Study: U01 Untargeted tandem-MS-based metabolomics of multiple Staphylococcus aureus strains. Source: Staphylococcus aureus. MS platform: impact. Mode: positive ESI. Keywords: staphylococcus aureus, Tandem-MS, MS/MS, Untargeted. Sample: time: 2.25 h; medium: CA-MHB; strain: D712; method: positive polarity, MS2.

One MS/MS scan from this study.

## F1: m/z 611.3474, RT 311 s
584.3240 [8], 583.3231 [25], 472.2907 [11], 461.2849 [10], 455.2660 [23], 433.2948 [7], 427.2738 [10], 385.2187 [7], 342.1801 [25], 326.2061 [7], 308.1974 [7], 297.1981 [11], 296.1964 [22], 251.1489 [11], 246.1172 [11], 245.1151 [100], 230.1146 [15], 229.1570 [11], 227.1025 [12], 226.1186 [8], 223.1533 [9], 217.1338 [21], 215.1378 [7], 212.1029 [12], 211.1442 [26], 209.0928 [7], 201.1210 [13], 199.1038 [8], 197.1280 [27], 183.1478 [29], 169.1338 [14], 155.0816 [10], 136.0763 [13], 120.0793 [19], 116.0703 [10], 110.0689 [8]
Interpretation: Low-mass fragments fit 169.1338 C9H17N2O+, 116.0703 C5H10NO2+.
